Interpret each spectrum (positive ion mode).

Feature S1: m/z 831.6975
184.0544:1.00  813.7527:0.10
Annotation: Ion formula probably C47H96N2O7P+. This scan alone may not settle the call. RT = 22.5 min

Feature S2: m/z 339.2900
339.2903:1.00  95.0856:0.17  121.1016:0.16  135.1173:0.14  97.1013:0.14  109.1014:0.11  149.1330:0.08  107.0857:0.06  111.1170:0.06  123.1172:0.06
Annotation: C21H39O3+; most likely C21H40O4 as [M+H-H2O]+. No structure assigned. Estimated probability 0.84. RT = 22.5 min.
Peak assignments: 339.2903 precursor; 149.1330 C11H17+; 135.1173 C10H15+; 123.1172 C9H15+; 121.1016 C9H13+; 111.1170 C8H15+; 109.1014 C8H13+; 107.0857 C8H11+; 97.1013 C7H13+; 95.0856 C7H11+

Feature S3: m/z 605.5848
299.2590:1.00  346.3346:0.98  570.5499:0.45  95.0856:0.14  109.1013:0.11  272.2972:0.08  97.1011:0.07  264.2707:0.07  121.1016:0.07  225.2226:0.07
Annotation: Reads as inorganic or metal-containing ion. This scan alone may not settle the call. Estimated probability 0.78. RT = 22.7 min

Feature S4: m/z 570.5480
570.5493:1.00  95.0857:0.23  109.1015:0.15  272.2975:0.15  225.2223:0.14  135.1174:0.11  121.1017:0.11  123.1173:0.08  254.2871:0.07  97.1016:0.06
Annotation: Fragments with one fitting formula: 135.1174 C10H15+, 123.1173 C9H15+, 121.1017 C9H13+, 109.1015 C8H13+, 97.1016 C7H13+, 95.0857 C7H11+. No formula scored well. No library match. RT = 22.7 min

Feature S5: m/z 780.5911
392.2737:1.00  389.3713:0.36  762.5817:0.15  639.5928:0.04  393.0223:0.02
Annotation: Ion formula probably C45H83NO7P+. RT = 22.7 min.
Peak assignments: 762.5817 C45H81NO6P+ loss of H2O

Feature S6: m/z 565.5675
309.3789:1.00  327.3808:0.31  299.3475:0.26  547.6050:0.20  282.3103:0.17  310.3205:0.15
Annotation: The ion is C36H73N2O2+. This scan alone may not settle the call. Some main peaks are unassigned, so the spectrum may be mixed. RT = 22.8 min

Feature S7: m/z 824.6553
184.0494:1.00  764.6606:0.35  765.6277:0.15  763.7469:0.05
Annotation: C48H91NO7P+; most likely C48H92NO8P as [M+H-H2O]+. No structure assigned. This scan alone may not settle the call. Estimated probability 0.73. RT = 22.9 min

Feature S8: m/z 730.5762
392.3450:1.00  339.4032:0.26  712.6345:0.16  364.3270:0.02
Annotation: Ion formula probably C41H81NO7P+. Estimated probability 0.55. RT = 23.0 min

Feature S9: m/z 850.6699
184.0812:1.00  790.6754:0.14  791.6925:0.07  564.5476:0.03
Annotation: Ion formula probably C50H93NO7P+. This scan alone may not settle the call. RT = 23.0 min

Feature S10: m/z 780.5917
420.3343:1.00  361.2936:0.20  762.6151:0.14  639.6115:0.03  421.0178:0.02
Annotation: Ion formula probably C45H83NO7P+. RT = 23.0 min

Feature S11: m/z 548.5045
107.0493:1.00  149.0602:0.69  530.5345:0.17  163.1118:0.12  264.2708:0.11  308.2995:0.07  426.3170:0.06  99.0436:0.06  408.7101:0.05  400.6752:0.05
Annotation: [M+NH4]+ of C35H62O3; probably Irganox 1076, CCCCCCCCCCCCCCCCCCOC(=O)CCc1cc(C(C)(C)C)c(O)c(C(C)(C)C)c1 or a near isomer. This scan alone may not settle the call. Estimated probability 0.78. RT = 23.4 min.
Possible structures for C35H62O3 [M+NH4]+ (probability): Irganox 1076, CCCCCCCCCCCCCCCCCCOC(=O)CCc1cc(C(C)(C)C)c(O)c(C(C)(C)C)c1, p=0.78; other, p=0.22
Peak assignments: 163.1118 C11H15O+; 149.0602 C9H9O2+; 107.0493 C7H7O+; 99.0436 C5H7O2+

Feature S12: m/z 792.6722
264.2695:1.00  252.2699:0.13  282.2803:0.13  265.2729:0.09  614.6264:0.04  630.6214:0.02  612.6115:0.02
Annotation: Likely the lipid HexCer 42:2;O2 (C48H91NO8, [M+H-H2O]+). Estimated probability 0.82. RT = 23.5 min.
Peak assignments: 614.6264 C42H80NO+; 282.2803 C18H36NO+; 264.2695 C18H34N+; 252.2699 C17H34N+

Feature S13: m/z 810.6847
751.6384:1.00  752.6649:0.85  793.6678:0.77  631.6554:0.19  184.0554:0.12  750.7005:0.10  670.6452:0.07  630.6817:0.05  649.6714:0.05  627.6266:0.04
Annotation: Ion formula probably C48H92NO8+. This scan alone may not settle the call. RT = 23.5 min

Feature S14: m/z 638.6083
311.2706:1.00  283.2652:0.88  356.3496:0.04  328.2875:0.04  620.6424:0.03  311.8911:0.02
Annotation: Ion formula probably C40H80NO4+. RT = 23.7 min

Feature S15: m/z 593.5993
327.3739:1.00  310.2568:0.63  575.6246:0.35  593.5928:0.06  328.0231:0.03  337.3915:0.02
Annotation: Ion formula probably C38H77N2O2+. This scan alone may not settle the call. Estimated probability 0.87. RT = 23.9 min.
Peak assignments: 593.5928 precursor; 327.3739 C21H47N2+

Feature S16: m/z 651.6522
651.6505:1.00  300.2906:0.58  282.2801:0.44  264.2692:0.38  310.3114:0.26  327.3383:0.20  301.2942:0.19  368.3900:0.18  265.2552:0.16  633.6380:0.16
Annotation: Reads as inorganic or metal-containing ion. This scan alone may not settle the call. Estimated probability 0.78. RT = 23.9 min

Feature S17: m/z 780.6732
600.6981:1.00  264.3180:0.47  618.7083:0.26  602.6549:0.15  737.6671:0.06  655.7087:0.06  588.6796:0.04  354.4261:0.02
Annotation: The ion is C47H90NO7+. This scan alone may not settle the call. Some main peaks are unassigned, so the spectrum may be mixed. RT = 24.0 min

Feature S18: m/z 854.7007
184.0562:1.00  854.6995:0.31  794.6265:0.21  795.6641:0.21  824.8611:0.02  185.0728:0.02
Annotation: Ion formula probably C50H97NO7P+. This scan alone may not settle the call. RT = 24.1 min

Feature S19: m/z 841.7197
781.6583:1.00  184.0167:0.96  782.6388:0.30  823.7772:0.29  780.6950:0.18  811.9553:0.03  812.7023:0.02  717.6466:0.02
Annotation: C49H98N2O6P+; most likely C49H97N2O6P as [M+H]+. No structure assigned. This scan alone may not settle the call. Estimated probability 0.85. RT = 24.3 min.
Peak assignments: 781.6583 C46H90N2O5P+ loss of C3H8O; 184.0167 C7H7NO3P+

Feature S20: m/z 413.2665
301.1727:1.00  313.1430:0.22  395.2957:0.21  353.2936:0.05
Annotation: Ion formula probably C24H38NaO4+. RT = 24.4 min

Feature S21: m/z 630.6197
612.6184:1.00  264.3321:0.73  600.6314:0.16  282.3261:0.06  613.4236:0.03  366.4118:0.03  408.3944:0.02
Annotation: Ion formula probably C42H80NO2+. This scan alone may not settle the call. RT = 24.4 min

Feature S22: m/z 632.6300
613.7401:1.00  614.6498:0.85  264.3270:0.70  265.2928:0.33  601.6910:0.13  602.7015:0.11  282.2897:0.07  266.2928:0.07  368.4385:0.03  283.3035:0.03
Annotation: Reads as inorganic or metal-containing ion. This scan alone may not settle the call. Estimated probability 0.78. RT = 24.4 min

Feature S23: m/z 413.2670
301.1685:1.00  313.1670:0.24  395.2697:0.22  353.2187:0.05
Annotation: The ion is C24H38NaO4+. Another ion of the same compound would help confirm this. RT = 24.5 min

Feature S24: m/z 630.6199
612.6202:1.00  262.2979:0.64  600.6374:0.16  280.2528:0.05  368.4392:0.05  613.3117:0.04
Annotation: Ion formula probably C42H80NO2+. This scan alone may not settle the call. Some main peaks are unassigned, so the spectrum may be mixed. RT = 24.6 min

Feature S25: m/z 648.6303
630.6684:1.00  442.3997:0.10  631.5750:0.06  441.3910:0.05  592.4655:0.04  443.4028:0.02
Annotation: The ion is C42H82NO3+. This scan alone may not settle the call. RT = 24.6 min

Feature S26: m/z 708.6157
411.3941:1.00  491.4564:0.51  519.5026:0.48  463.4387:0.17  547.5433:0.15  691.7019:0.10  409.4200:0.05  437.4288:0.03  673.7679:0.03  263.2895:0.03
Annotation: The ion is C43H82NO6+. This scan alone may not settle the call. RT = 24.6 min

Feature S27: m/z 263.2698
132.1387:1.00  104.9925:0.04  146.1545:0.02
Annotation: Ion formula probably C14H35N2O2+. Estimated probability 0.74. RT = 24.8 min.
Peak assignments: 132.1387 C7H18NO+

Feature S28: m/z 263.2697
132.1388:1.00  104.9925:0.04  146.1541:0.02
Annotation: Ion formula probably C14H35N2O2+. Estimated probability 0.74. RT = 25.0 min.
Peak assignments: 132.1388 C7H18NO+

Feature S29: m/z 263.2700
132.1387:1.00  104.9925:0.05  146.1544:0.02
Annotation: Ion formula probably C14H35N2O2+. Estimated probability 0.74. RT = 25.2 min.
Peak assignments: 132.1387 C7H18NO+

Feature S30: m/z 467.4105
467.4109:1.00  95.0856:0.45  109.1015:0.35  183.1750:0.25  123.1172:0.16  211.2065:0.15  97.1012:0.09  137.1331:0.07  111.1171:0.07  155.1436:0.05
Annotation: Ion formula probably C29H55O4+. Estimated probability 0.66. RT = 25.2 min.
Peak assignments: 467.4109 precursor; 211.2065 C14H27O+; 183.1750 C12H23O+; 155.1436 C10H19O+; 137.1331 C10H17+; 123.1172 C9H15+; 111.1171 C8H15+; 109.1015 C8H13+; 97.1012 C7H13+; 95.0856 C7H11+

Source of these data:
Mass spectrometer: LTQ Velos ETD
Method: LC-MS/MS lipidomics, positive mode
Run type: pooled QC
Title: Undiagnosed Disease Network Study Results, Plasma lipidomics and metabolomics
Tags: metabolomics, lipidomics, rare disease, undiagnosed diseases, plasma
